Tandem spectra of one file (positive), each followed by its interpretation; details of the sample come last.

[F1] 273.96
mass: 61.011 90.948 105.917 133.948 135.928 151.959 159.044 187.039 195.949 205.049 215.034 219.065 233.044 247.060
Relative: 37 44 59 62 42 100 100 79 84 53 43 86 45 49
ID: Reads as inorganic or metal-containing ion. A better scan would help confirm this. tR 59 s.

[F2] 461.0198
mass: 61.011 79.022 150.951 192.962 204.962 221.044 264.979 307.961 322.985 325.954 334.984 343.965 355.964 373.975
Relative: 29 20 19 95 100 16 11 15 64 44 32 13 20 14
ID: Reads as inorganic or metal-containing ion. tR 59 s.

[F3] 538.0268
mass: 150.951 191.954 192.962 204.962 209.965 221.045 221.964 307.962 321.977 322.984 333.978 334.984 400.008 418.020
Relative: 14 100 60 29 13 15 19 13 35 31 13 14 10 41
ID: Reads as inorganic or metal-containing ion. tR 59 s.

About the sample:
Organism: Euphorbiaceae
MS platform: Q-Exactive Plus
Preparation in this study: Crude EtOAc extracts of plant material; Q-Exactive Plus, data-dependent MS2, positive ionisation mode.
Sample metadata: extract: ethyl acetate; setting: New Caledonia; method: Q-Exactive Plus, ddMS2, positive mode; material: plant crude extract
Title: New Caledonian Euphorbiaceae part1
